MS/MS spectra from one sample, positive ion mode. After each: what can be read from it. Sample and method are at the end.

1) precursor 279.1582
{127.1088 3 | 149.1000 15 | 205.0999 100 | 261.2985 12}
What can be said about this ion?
Composition C16H23O4+; not identified further. A better scan would help confirm this. It comes off at 17.2 min.

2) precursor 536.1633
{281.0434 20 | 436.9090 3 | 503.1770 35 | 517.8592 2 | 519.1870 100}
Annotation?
Reads as siloxane background ion. A better scan would help confirm this. It comes off at 17.2 min.

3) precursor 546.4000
{103.0387 56 [C4H7O3+] | 121.0643 30 [C8H9O+] | 133.0854 100 | 147.0798 12 [C10H11O+] | 149.0954 9 [C10H13O+] | 163.1108 5 [C11H15O+] | 165.0903 54 [C10H13O2+] | 177.1113 28 | 184.0724 5 | 191.1059 6 [C12H15O2+] | 209.1163 31 [C12H17O3+] | 221.1376 5 | 247.2045 29 [C17H27O+] | 273.2196 5 [C19H29O+] | 277.2148 12 [C18H29O2+] | 291.2307 69 [C19H31O2+] | 315.1791 6 [C16H27O6+] | 335.2564 10 | 359.2044 6 [C18H31O7+] | 403.2308 30 [C20H35O8+] | 485.2013 11 | 529.3724 12 [C29H53O8+]}
Annotation?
[M+NH4]+ of C29H52O8; a weak lead is CCCCCCCCCc1ccc(OCCOCCOCCOCCOCCOCCOCCO)cc1 or something close to it. It comes off at 17.2 min.
Possible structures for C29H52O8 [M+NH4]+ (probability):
- CCCCCCCCCc1ccc(OCCOCCOCCOCCOCCOCCOCCO)cc1 (13%)
- CCCCCCC(C)(C)c1ccc(OCCOCCOCCOCCOCCOCCOCCO)cc1 (13%)
- other (74%)

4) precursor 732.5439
{97.1010 7 [C7H13+] | 111.1167 3 | 117.0907 18 [C6H13O2+] | 131.0699 6 [C6H11O3+] | 133.0856 100 [C6H13O3+] | 177.1115 20 [C8H17O4+] | 184.0728 10 | 371.1595 2}
What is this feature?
[M+NH4]+ of C36H74O13; a weak lead is CCCCCCCCCCCCOCCOCCOCCOCCOCCOCCOCCOCCOCCOCCOCCOCCO or something close to it. Class: Organooxygen compounds. A better scan would help confirm this. It comes off at 17.2 min.
Possible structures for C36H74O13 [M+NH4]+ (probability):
- CCCCCCCCCCCCOCCOCCOCCOCCOCCOCCOCCOCCOCCOCCOCCOCCO (51%)
- other (49%)

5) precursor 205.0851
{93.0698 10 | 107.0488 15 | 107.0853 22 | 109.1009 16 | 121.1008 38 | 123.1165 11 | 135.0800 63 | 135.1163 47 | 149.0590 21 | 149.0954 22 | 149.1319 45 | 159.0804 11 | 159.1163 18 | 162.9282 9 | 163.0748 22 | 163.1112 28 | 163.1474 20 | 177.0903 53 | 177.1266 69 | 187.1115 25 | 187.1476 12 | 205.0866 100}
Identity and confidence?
Composition C12H13O3+; not identified further. It comes off at 17.3 min.

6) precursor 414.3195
{103.0751 61 [C5H11O2+] | 111.0431 16 [C6H7O2+] | 115.9444 11 | 121.0645 71 [C8H9O+] | 123.0800 12 [C8H11O+] | 123.1172 19 [C9H15+] | 133.0857 30 | 165.0906 79 [C10H13O2+] | 177.9180 11 | 187.1700 10 [C11H23O2+] | 209.1170 42 [C12H17O3+] | 246.1829 20 | 271.1524 89 [C14H23O5+] | 285.1701 36 [C15H25O5+] | 286.3581 11 | 287.2402 12 | 310.2520 18 [C22H32N+] | 325.2714 26 [C20H37O3+] | 342.2410 47 | 344.9757 100 | 397.2757 14 | 408.9546 10}
What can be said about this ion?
Composition C23H44NO5+; not identified further. It comes off at 17.4 min.

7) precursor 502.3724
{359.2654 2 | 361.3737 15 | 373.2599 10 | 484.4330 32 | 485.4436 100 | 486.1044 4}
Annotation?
Composition C27H52NO7+; not identified further. A better scan would help confirm this. Some main peaks are unassigned, so the spectrum may be mixed. It comes off at 17.5 min.

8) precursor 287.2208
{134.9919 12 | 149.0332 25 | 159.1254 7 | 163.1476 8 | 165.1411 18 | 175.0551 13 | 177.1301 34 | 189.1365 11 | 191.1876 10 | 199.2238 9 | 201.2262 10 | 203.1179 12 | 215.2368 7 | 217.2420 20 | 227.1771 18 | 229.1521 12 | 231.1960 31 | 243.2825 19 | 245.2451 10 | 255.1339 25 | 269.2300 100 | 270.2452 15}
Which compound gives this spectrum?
Ion formula probably C16H31O4+. A better scan would help confirm this. Some main peaks are unassigned, so the spectrum may be mixed. It comes off at 17.6 min.

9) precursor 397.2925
{93.0698 5 [C7H9+] | 95.0854 7 [C7H11+] | 109.1009 23 [C8H13+] | 111.1168 5 [C8H15+] | 121.0645 100 [C8H9O+] | 123.1165 12 [C9H15+] | 133.0855 38 | 137.1318 5 [C10H17+] | 147.0799 11 [C10H11O+] | 149.0593 10 [C9H9O2+] | 151.1477 13 [C11H19+] | 165.0904 75 [C10H13O2+] | 177.1118 6 | 183.1006 5 [C10H15O3+] | 191.1790 5 [C14H23+] | 209.1164 17 [C12H17O3+] | 247.2048 20 [C17H27O+] | 271.1531 45 [C14H23O5+] | 275.1633 5 | 291.2309 16 [C19H31O2+] | 337.2043 5 | 397.2918 10 [precursor]}
Annotation?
[M+H]+ of C23H40O5; a weak lead is nonoxynol 4, CCCCCCCCCc1ccc(OCCOCCOCCOCCO)cc1 or something close to it. It comes off at 17.7 min.
Possible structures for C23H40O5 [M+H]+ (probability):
- nonoxynol 4, CCCCCCCCCc1ccc(OCCOCCOCCOCCO)cc1 (5%)
- CCCCCCC(C)(C)c1ccc(OCCOCCOCCOCCO)cc1 (5%)
- other (90%)

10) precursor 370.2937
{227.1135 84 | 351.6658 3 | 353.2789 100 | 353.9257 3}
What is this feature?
Composition C21H40NO4+; not identified further. A better scan would help confirm this. Some main peaks are unassigned, so the spectrum may be mixed. It comes off at 17.8 min.

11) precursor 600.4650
{97.1010 4 [C7H13+] | 99.1166 3 | 111.1166 4 [C8H15+] | 113.1320 3 | 117.0906 11 [C6H13O2+] | 131.0697 4 [C6H11O3+] | 133.0855 100 [C6H13O3+] | 135.1011 2 | 140.1430 4 | 169.1944 4 | 177.1114 29 [C8H17O4+] | 221.1374 4 | 257.2467 6 [C16H33O2+] | 460.4123 3 | 487.4231 2}
Best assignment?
[M+NH4]+ of C30H62O10; a weak lead is Polidocanol, CCCCCCCCCCCCOCCOCCOCCOCCOCCOCCOCCOCCOCCO or something close to it. Class: Organooxygen compounds. It comes off at 17.9 min.
Possible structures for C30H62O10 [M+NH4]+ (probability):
- Polidocanol, CCCCCCCCCCCCOCCOCCOCCOCCOCCOCCOCCOCCOCCO (58%)
- other (42%)

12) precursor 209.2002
{100.1120 12 [C6H14N+] | 135.0801 1 | 135.1164 1 [C10H15+] | 139.1228 3 [C8H15N2+] | 149.0957 1 | 152.1431 1 [C10H18N+] | 153.1383 2 [C9H17N2+] | 166.1587 1 [C11H20N+] | 182.1900 6 [C12H24N+] | 191.1792 1 | 209.2006 100 [precursor]}
Which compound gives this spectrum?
Ion C13H25N2+, likely [M+H]+ of C13H24N2; structure open. It comes off at 17.9 min.

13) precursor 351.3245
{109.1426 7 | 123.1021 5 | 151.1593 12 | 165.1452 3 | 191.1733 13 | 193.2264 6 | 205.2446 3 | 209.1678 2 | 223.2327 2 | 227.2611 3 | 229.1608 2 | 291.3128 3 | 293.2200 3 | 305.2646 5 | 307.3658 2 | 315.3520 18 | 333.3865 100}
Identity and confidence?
Ion formula probably C23H43O2+. A better scan would help confirm this. Some main peaks are unassigned, so the spectrum may be mixed. It comes off at 18.0 min.

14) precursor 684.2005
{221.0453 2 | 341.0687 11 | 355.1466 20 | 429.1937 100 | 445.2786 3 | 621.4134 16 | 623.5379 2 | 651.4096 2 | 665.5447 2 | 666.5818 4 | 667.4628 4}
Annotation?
Reads as siloxane background ion. A better scan would help confirm this. It comes off at 18.1 min.

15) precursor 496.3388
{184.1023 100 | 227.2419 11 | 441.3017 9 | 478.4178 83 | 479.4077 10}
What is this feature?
Ion formula probably C24H51NO7P+. Some main peaks are unassigned, so the spectrum may be mixed. It comes off at 18.2 min.

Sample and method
Species: Homo sapiens
MS platform: LTQ Orbitrap Velos
Method: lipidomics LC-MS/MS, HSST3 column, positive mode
Treatment: icMERS-CoV infection
Material: primary lung fibroblasts
Time: 36 h
Project: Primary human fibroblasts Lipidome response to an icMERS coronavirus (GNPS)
